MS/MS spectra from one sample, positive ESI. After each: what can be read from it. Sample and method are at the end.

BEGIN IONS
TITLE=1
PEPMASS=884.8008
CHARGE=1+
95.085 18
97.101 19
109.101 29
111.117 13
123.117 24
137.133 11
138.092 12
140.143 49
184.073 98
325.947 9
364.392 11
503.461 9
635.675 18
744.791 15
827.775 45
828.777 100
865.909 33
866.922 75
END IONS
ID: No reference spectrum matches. No confident formula. By mass alone: 140.143 C9H18N+, 138.092 C8H12NO+, 137.133 C10H17+, 123.117 C9H15+, 111.117 C8H15+, 109.101 C8H13+, 97.101 C7H13+, 95.085 C7H11+. Retention time: 71.9 min.

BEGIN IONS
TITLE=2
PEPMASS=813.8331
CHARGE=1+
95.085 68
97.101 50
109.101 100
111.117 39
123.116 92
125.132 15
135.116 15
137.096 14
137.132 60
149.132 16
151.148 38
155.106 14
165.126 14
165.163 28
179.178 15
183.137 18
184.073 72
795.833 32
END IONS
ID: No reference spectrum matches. No confident formula. By mass alone: 165.163 C12H21+, 151.148 C11H19+, 149.132 C11H17+, 137.132 C10H17+, 125.132 C9H17+, 123.116 C9H15+, 111.117 C8H15+, 109.101 C8H13+, 97.101 C7H13+, 95.085 C7H11+. Retention time: 72.0 min.

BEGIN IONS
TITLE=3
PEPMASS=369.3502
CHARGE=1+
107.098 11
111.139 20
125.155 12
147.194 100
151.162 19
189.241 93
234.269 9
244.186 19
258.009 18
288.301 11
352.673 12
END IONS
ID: Ion formula C27H45+; adduct and structure open. A better scan would help confirm this. Some main peaks are unassigned, so the spectrum may be mixed. Retention time: 71.8 min.

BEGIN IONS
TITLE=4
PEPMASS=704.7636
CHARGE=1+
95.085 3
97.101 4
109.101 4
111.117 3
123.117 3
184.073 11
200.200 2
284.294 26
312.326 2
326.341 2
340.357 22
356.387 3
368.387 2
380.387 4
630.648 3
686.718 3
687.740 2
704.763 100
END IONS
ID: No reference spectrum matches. No confident formula. By mass alone: 123.117 C9H15+, 111.117 C8H15+, 109.101 C8H13+, 97.101 C7H13+, 95.085 C7H11+. Retention time: 72.0 min.

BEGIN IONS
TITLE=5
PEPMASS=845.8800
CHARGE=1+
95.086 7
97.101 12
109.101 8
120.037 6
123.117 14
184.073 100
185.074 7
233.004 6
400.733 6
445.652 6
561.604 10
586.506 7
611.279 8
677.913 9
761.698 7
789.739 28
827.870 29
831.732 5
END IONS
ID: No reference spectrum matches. No confident formula. Mass differences fit H2O to 827.870. By mass alone: 123.117 C9H15+, 109.101 C8H13+, 97.101 C7H13+, 95.086 C7H11+. Retention time: 71.9 min.

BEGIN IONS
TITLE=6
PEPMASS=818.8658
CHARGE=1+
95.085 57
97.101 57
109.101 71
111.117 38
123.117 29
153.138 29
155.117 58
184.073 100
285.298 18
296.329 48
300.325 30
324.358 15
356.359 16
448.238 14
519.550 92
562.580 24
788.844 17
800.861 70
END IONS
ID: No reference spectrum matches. No confident formula. By mass alone: 153.138 C9H17N2+, 123.117 C9H15+, 111.117 C8H15+, 109.101 C8H13+, 97.101 C7H13+, 95.085 C7H11+. Retention time: 72.4 min.

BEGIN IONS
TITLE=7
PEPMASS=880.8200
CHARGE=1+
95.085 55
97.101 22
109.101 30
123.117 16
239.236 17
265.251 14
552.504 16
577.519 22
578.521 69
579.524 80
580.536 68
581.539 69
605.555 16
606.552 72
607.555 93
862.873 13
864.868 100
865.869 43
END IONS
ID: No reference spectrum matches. No confident formula. By mass alone: 123.117 C9H15+, 109.101 C8H13+, 97.101 C7H13+, 95.085 C7H11+. Retention time: 72.1 min.

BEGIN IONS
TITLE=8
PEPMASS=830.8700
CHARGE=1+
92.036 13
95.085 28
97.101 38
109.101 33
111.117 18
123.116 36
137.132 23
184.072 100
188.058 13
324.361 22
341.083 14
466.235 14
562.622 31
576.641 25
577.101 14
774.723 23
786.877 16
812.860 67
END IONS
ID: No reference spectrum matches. No confident formula. Mass differences fit H2O to 812.860. By mass alone: 137.132 C10H17+, 123.116 C9H15+, 111.117 C8H15+, 109.101 C8H13+, 97.101 C7H13+, 95.085 C7H11+. Retention time: 72.0 min.

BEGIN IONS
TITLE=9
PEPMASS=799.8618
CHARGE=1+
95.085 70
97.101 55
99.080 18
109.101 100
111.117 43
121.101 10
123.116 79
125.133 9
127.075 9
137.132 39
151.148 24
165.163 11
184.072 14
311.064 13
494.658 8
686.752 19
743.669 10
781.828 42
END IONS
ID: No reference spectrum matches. No confident formula. By mass alone: 151.148 C11H19+, 137.132 C10H17+, 125.133 C9H17+, 123.116 C9H15+, 121.101 C9H13+, 111.117 C8H15+, 109.101 C8H13+, 97.101 C7H13+, 95.085 C7H11+. Retention time: 72.4 min.

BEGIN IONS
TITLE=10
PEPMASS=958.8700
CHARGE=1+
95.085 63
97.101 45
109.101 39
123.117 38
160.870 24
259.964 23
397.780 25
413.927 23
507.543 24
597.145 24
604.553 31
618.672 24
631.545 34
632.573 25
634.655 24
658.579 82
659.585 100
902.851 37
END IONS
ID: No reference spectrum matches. No confident formula. By mass alone: 123.117 C9H15+, 109.101 C8H13+, 97.101 C7H13+, 95.085 C7H11+. Retention time: 72.3 min.

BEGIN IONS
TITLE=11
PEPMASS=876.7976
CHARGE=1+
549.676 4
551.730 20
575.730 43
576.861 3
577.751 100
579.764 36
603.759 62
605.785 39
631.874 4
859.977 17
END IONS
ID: Best ion formula, uncertain: C55H106NO6+. Retention time: 71.7 min.

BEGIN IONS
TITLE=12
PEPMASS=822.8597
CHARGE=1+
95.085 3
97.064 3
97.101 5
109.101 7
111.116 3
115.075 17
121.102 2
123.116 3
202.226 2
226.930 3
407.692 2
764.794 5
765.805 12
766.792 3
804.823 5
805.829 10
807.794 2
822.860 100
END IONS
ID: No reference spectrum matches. No confident formula. By mass alone: 123.116 C9H15+, 121.102 C9H13+, 111.116 C8H15+, 109.101 C8H13+, 97.101 C7H13+, 95.085 C7H11+. Retention time: 71.8 min.

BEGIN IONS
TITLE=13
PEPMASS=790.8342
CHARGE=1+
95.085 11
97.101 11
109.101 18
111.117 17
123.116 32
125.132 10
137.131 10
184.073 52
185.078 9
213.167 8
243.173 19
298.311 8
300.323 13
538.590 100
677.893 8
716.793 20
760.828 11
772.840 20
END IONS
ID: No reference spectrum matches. No confident formula. Mass differences fit CH2O to 760.828. By mass alone: 125.132 C9H17+, 123.116 C9H15+, 111.117 C8H15+, 109.101 C8H13+, 97.101 C7H13+, 95.085 C7H11+. Retention time: 72.1 min.

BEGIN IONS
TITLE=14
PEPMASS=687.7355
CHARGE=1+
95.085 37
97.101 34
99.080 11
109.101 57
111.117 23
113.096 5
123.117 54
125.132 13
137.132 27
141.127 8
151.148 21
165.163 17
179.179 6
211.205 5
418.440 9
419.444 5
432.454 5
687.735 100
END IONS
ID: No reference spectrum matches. Candidate ion formulas, none certain: C48H95O+ (90% of fragment height). The first would be C48H94O as [M+H]+. Assuming C48H95O+: fragment formulas: 211.205 C14H27O+, 179.179 C13H23+, 165.163 C12H21+, 151.148 C11H19+, 141.127 C9H17O+, 137.132 C10H17+, 125.132 C9H17+, 123.117 C9H15+, 113.096 C7H13O+, 111.117 C8H15+, 109.101 C8H13+, 99.080 C6H11O+, 97.101 C7H13+, 95.085 C7H11+. Retention time: 71.8 min.

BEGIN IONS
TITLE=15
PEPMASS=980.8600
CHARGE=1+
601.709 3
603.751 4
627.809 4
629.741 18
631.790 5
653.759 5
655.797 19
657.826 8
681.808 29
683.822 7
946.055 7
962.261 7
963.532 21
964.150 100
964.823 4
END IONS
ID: Best ion formula, uncertain: C63H114NO6+. Some main peaks are unassigned, so the spectrum may be mixed. Retention time: 71.9 min.

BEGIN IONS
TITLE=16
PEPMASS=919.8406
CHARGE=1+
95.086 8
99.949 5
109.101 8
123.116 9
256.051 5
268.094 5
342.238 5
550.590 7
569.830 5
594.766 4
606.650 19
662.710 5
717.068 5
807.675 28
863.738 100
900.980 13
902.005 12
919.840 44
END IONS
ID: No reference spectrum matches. No confident formula. By mass alone: 123.116 C9H15+, 109.101 C8H13+, 95.086 C7H11+. Retention time: 72.2 min.

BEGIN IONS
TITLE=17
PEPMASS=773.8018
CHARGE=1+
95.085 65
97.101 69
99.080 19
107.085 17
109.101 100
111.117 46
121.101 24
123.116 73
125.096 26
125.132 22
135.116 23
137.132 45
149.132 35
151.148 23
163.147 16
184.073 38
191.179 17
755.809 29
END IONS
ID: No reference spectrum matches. No confident formula. By mass alone: 163.147 C12H19+, 151.148 C11H19+, 149.132 C11H17+, 137.132 C10H17+, 125.132 C9H17+, 123.116 C9H15+, 121.101 C9H13+, 111.117 C8H15+, 109.101 C8H13+, 107.085 C8H11+, 97.101 C7H13+, 95.085 C7H11+. Retention time: 71.8 min.

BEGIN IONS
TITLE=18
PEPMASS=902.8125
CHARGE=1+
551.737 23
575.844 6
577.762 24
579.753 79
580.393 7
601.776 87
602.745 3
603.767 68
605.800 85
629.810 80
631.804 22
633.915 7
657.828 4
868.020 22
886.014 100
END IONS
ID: Best ion formula, uncertain: C57H108NO6+. Retention time: 71.9 min.

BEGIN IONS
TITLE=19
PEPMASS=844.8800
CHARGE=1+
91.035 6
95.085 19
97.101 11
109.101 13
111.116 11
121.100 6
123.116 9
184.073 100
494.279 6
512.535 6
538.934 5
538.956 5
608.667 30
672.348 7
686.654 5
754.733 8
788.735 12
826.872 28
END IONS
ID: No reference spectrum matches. No confident formula. Mass differences fit H2O to 826.872. By mass alone: 123.116 C9H15+, 111.116 C8H15+, 109.101 C8H13+, 97.101 C7H13+, 95.085 C7H11+. Retention time: 72.0 min.

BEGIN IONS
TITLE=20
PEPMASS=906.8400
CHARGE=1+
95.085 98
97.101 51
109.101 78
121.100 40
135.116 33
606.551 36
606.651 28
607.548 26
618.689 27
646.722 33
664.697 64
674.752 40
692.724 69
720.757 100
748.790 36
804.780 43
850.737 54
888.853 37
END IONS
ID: Best ion formula, uncertain: C57H112NO6+. Confidence 0.75. Retention time: 72.1 min.
Assigned peaks: 804.780 C52H102NO4+ loss of C5H10O2; 748.790 C50H102NO2+ loss of C7H10O4; 720.757 C48H98NO2+ loss of C9H14O4; 692.724 C46H94NO2+; 674.752 C47H96N+; 664.697 C44H90NO2+; 646.722 C45H92N+; 618.689 C43H88N+; 606.651 C41H84NO+; 135.116 C10H15+; 121.100 C9H13+; 109.101 C8H13+; 97.101 C7H13+; 95.085 C7H11+

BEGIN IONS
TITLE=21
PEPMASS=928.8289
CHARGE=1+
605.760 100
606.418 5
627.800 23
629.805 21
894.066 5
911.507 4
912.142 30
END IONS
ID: Best ion formula, uncertain: C59H110NO6+. Retention time: 72.0 min.

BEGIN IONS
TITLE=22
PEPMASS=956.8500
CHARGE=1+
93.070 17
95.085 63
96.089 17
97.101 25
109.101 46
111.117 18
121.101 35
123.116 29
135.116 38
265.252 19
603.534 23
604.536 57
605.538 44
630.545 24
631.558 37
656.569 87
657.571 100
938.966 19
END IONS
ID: Best ion formula, uncertain: C61H112NO6+. What was isolated is the M+2 isotope of that ion. Confidence 0.58. Retention time: 71.8 min.

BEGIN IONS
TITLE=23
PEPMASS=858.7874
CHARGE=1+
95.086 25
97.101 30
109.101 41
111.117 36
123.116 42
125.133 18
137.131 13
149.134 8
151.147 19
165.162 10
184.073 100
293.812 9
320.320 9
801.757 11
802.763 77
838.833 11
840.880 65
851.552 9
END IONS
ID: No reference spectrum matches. No confident formula. By mass alone: 125.133 C9H17+, 123.116 C9H15+, 111.117 C8H15+, 109.101 C8H13+, 97.101 C7H13+, 95.086 C7H11+. Retention time: 71.7 min.

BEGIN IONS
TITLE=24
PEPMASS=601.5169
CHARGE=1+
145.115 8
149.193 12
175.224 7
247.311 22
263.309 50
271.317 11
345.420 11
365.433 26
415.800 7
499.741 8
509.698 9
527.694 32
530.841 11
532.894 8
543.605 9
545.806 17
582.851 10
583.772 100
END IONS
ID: Best ion formula, uncertain: C39H69O4+. A better scan would help confirm this. Retention time: 72.0 min.

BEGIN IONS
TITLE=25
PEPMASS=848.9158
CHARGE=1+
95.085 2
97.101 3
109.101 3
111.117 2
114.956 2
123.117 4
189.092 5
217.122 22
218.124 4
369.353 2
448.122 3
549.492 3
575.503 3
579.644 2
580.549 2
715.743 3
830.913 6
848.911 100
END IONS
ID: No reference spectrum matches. No confident formula. By mass alone: 123.117 C9H15+, 111.117 C8H15+, 109.101 C8H13+, 97.101 C7H13+, 95.085 C7H11+. Retention time: 72.4 min.

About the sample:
Source: Homo sapiens
MS platform: LTQ Orbitrap Velos
Time: 24 h
Method: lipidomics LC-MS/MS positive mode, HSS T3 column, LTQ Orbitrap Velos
Treatment: icMERS-CoV infection
Material: primary human airway epithelial cells
Project: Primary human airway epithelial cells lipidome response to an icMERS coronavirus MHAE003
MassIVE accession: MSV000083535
